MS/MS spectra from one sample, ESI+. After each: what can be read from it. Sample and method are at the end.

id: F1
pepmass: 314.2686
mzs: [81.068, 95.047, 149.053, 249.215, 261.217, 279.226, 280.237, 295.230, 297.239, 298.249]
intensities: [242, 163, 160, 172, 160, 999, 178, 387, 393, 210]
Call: Ion formula probably C18H36NO3+. Much of the strong signal is not assigned to this ion. Observed at 7.0 min.

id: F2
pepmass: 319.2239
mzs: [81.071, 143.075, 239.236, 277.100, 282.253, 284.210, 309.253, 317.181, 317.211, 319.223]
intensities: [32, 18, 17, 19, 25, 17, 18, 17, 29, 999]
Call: Ion formula probably C18H32NaO3+. This ion alone may not settle the call. Observed at 7.4 min.

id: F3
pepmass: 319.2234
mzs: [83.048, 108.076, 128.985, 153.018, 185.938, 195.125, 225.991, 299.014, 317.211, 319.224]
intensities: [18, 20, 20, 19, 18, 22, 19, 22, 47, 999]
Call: Ion formula probably C18H32NaO3+. This ion alone may not settle the call. Observed at 7.5 min.

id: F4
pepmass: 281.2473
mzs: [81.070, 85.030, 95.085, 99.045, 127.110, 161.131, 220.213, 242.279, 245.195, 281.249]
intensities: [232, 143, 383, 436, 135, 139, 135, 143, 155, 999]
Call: Composition C18H33O2+; not identified further. Observed at 7.4 min.

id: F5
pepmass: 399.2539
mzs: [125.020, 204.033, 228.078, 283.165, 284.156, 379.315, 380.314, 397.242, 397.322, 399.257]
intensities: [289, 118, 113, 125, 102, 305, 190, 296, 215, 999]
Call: No annotation. Observed at 7.0 min.

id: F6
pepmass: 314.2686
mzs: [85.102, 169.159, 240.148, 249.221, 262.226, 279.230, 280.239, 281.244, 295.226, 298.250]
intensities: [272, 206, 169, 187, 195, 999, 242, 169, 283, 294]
label: ["C6H13+", "C11H21O+", null, "C17H29O+", null, "C18H31O2+", null, null, null, null]
Call: Ion formula probably C18H36NO3+. Confidence 0.81. Observed at 7.1 min.
Possible structures for C18H32O3 [M+NH4]+ (probability): 0.13 3-oxo-2-pentyl-cyclopentaneoctanoic acid, CCCCCC1C(=O)CCC1CCCCCCCC(=O)O; 0.87 other

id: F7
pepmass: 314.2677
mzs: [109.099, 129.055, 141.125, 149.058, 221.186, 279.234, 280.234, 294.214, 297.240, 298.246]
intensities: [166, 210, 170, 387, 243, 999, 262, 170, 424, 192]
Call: Ion formula probably C18H36NO3+. Much of the strong signal is not assigned to this ion. Observed at 7.4 min.

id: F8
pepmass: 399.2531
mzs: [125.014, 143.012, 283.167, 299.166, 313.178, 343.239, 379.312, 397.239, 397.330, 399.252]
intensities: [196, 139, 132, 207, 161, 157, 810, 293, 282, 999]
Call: Unknown. Observed at 7.0 min.

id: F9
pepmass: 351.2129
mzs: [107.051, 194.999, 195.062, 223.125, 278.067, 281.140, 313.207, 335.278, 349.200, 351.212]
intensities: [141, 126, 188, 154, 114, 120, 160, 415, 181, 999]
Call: No annotation. Observed at 6.8 min.

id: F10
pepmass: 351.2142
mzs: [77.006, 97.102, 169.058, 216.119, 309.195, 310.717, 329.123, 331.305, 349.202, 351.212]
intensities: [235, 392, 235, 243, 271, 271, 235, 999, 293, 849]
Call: Low-mass fragments fit 97.102 C7H13+. Observed at 7.5 min.

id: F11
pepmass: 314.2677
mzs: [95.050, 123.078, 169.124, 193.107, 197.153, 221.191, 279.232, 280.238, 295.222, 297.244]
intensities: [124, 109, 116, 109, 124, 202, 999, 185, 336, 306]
label: [null, null, null, null, "C12H21O2+", null, "C18H31O2+", null, null, "C18H33O3+"]
Call: Ion formula probably C18H36NO3+. Confidence 0.81. Observed at 7.2 min.
Possible structures for C18H32O3 [M+NH4]+ (probability): 0.29 3-oxo-2-pentyl-cyclopentaneoctanoic acid, CCCCCC1C(=O)CCC1CCCCCCCC(=O)O; 0.07 Rhizobialide, CCCCCCC(=O)CCCCCCCC1CCC(=O)O1; 0.64 other

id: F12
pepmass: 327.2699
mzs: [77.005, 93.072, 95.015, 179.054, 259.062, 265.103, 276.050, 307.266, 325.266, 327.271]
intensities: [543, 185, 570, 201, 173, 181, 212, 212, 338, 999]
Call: Unassigned. Observed at 7.5 min.

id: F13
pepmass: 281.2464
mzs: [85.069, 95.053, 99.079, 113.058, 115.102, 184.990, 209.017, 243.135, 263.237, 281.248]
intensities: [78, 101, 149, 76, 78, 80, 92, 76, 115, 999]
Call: Ion formula probably C18H33O2+. Observed at 6.8 min.

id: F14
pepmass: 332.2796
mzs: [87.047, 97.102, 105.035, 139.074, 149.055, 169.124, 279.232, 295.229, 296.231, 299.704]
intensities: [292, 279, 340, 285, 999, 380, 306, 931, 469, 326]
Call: Ion formula probably C18H38NO4+. The call may need more than this one scan. Much of the strong signal is not assigned to this ion. Observed at 6.8 min.

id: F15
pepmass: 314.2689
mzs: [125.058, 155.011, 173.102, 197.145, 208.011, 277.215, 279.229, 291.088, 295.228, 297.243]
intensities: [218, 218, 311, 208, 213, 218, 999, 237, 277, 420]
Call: Ion formula probably C18H36NO3+. Much of the strong signal is not assigned to this ion. Observed at 7.3 min.

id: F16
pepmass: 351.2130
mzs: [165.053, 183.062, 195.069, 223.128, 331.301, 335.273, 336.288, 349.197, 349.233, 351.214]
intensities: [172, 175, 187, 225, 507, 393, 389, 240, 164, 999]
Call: No annotation. Observed at 6.9 min.

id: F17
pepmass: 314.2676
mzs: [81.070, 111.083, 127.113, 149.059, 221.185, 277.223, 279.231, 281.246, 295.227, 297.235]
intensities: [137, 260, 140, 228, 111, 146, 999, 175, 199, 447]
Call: Ion formula probably C18H36NO3+. Observed at 7.0 min.

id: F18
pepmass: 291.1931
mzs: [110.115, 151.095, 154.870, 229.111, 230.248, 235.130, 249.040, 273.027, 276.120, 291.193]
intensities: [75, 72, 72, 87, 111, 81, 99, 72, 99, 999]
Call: Ion formula probably C18H27O3+. The call may need more than this one scan. Observed at 6.9 min.

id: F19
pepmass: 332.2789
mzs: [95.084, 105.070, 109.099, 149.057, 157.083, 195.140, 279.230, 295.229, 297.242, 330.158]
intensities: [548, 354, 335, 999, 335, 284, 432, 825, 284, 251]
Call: Ion formula probably C18H38NO4+. This ion alone may not settle the call. Much of the strong signal is not assigned to this ion. Observed at 6.9 min.

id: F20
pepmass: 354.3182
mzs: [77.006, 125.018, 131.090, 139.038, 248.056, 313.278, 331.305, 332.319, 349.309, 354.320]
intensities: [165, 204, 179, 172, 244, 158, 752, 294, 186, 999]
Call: Unknown. Observed at 7.5 min.

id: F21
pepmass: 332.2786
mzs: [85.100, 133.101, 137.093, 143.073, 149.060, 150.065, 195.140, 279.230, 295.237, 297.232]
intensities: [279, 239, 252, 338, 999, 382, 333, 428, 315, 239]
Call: Ion formula probably C18H38NO4+. The call may need more than this one scan. Much of the strong signal is not assigned to this ion. Observed at 6.8 min.

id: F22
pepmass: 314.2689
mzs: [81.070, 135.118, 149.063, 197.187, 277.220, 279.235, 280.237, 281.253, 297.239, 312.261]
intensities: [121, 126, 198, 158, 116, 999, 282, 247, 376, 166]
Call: Composition C18H36NO3+; not identified further. Observed at 7.1 min.

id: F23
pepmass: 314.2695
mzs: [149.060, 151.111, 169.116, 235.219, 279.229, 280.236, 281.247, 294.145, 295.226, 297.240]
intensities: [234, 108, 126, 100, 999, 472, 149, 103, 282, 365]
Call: C18H36NO3+; most likely C18H32O3 as [M+NH4]+. No structure assigned. Observed at 7.0 min.

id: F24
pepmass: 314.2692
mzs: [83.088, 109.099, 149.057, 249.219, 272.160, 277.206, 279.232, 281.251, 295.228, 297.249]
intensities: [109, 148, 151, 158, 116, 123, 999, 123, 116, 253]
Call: Composition C18H36NO3+; not identified further. Observed at 7.1 min.

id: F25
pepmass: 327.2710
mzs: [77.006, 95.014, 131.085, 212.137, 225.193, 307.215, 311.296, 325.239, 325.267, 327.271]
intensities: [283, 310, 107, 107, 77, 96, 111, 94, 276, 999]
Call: Unknown. Observed at 7.5 min.

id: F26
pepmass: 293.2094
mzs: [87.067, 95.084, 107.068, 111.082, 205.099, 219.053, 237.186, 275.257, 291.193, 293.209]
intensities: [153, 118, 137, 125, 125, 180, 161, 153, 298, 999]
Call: Ion formula probably C18H29O3+. This scan alone may not settle the call. Observed at 6.8 min.

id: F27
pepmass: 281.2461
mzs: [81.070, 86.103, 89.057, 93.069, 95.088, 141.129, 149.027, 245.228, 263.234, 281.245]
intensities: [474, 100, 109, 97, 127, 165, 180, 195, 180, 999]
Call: Ion formula probably C18H33O2+. Observed at 7.0 min.

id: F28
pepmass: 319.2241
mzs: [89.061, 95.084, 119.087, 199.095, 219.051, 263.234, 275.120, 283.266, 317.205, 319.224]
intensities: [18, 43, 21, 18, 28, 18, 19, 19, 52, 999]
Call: Ion formula probably C18H32NaO3+. This ion alone may not settle the call. Observed at 7.0 min.

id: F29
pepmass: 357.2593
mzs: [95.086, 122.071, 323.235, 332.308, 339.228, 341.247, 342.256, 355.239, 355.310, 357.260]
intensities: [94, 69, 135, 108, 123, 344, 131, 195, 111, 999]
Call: Low-mass fragments fit 95.086 C7H11+. Observed at 6.9 min.

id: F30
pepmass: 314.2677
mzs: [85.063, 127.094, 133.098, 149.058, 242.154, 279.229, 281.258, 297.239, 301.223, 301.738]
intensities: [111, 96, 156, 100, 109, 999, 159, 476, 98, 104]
label: [null, null, null, null, null, "C18H31O2+", null, "C18H33O3+", null, null]
Call: C18H36NO3+; most likely C18H32O3 as [M+NH4]+. No structure assigned. Confidence 0.71. Observed at 7.3 min.
Possible structures for C18H32O3 [M+NH4]+ (probability): 0.20 3-oxo-2-pentyl-cyclopentaneoctanoic acid, CCCCCC1C(=O)CCC1CCCCCCCC(=O)O; 0.04 Rhizobialide, CCCCCCC(=O)CCCCCCCC1CCC(=O)O1; 0.76 other

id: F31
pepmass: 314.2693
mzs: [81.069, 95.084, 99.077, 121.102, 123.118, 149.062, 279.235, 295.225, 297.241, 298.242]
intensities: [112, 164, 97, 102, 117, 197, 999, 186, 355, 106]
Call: Ion formula probably C18H36NO3+. Observed at 7.1 min.

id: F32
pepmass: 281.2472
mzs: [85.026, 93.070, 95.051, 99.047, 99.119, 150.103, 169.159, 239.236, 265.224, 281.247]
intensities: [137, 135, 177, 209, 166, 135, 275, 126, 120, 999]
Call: Ion formula probably C18H33O2+. Observed at 7.5 min.

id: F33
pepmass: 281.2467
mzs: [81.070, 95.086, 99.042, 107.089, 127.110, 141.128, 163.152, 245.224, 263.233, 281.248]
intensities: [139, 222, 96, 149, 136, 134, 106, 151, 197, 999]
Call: Composition C18H33O2+; not identified further. Observed at 7.0 min.

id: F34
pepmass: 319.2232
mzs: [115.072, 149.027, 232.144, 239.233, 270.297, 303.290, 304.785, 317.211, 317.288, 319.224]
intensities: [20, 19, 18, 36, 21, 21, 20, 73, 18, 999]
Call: Composition C18H32NaO3+; not identified further. This ion alone may not settle the call. Observed at 7.4 min.

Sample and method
Instrument: maXis
Study design: Untargeted metabolomics of mouse tissues (feces, cecum, small and fetal intestine, placenta, brain) in a murine model of autism. Dams were given Streptococcus or saline, and PIC or saline control treatments, and offspring and maternal samples were profiled.
Run type: blank
Study: CalTech murine model autism study
